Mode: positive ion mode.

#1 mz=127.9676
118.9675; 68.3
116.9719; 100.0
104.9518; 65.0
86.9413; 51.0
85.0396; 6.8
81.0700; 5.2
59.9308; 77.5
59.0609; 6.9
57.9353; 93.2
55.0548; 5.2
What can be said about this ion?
Reads as inorganic or metal-containing ion. Eluted at 9.6 min.

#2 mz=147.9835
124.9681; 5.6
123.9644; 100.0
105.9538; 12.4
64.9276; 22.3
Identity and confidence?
Reads as inorganic or metal-containing ion. Eluted at 9.9 min.

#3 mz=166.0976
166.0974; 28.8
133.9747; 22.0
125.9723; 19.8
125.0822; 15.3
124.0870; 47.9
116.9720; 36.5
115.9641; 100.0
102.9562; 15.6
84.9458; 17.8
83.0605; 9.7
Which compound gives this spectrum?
Composition C8H12N3O+; not identified further. This scan alone may not settle the call. Some main peaks are unassigned, so the spectrum may be mixed. Eluted at 9.5 min.

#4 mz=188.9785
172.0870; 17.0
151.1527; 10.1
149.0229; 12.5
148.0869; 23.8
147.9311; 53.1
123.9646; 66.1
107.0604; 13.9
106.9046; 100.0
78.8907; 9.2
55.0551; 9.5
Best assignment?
Reads as inorganic or metal-containing ion. Eluted at 9.5 min.

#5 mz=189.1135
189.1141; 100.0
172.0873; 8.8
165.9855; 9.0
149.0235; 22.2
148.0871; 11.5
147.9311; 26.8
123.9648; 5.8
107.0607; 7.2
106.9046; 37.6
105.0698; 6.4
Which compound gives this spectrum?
Composition C10H13N4+; not identified further. This scan alone may not settle the call. Eluted at 9.5 min.

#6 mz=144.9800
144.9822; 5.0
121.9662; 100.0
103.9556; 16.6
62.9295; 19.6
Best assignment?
Reads as inorganic or metal-containing ion. This scan alone may not settle the call. Eluted at 9.8 min.

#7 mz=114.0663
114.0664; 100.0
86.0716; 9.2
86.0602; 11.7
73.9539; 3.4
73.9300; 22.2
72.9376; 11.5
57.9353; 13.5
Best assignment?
Best ion formula, uncertain: C4H8N3O+. Eluted at 9.7 min.

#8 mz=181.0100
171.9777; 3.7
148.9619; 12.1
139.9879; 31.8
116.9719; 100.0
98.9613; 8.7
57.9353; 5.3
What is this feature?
Reads as inorganic or metal-containing ion. Eluted at 9.6 min.

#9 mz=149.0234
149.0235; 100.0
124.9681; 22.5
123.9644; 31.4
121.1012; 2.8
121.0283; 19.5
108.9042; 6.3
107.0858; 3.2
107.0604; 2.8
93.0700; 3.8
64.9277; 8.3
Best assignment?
Composition C8H5O3+; not identified further. Eluted at 9.7 min.

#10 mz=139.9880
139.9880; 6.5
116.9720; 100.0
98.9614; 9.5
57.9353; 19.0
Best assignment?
Reads as inorganic or metal-containing ion. Eluted at 9.8 min.

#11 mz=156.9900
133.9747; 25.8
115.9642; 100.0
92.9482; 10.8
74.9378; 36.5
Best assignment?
Reads as inorganic or metal-containing ion. Eluted at 9.6 min.

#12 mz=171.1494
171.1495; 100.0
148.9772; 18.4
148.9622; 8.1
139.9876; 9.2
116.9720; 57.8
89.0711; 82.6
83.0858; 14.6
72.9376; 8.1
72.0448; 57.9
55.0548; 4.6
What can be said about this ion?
Fragments: 89.0711 C3H9N2O+, 83.0858 C6H11+, 72.0448 C3H6NO+, 55.0548 C4H7+. Tentatively 3-Cyclohexyl-1,1-dimethylurea, CN(C)C(=O)NC1CCCCC1 (C9H18N2O, [M+H]+). Eluted at 9.7 min.
Possible structures for C9H18N2O [M+H]+ (probability): 3-Cyclohexyl-1,1-dimethylurea, CN(C)C(=O)NC1CCCCC1 0.57; not listed 0.43

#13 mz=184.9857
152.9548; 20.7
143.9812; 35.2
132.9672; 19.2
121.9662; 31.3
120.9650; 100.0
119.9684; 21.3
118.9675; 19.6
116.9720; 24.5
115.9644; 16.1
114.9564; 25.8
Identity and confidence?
Reads as inorganic or metal-containing ion. Eluted at 9.8 min.

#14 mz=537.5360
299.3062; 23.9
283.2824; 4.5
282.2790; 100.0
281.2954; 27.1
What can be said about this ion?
[M+H]+ of C34H68N2O2; a weak lead is N-[2-(hexadecanoylamino)ethyl]hexadecanamide, CCCCCCCCCCCCCCCC(=O)NCCNC(=O)CCCCCCCCCCCCCCC or something close to it. Eluted at 9.7 min.
Possible structures for C34H68N2O2 [M+H]+ (probability): N-[2-(hexadecanoylamino)ethyl]hexadecanamide, CCCCCCCCCCCCCCCC(=O)NCCNC(=O)CCCCCCCCCCCCCCC 0.68; not listed 0.32

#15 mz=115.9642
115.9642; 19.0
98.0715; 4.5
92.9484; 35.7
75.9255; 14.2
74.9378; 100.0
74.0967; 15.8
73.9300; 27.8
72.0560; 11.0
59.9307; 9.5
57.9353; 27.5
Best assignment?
Reads as inorganic or metal-containing ion. Eluted at 9.4 min.

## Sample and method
Organism: Mus musculus
Acquired on: Q Exactive
Study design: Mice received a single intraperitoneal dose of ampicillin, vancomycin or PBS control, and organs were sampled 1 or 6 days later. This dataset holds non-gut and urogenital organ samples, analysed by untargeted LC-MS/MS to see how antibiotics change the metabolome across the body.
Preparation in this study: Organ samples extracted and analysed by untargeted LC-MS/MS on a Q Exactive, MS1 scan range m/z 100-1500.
Run details: sex: female
Title: ABX 3D Mouse Plates 22-28
Tags: 3DMouse
MassIVE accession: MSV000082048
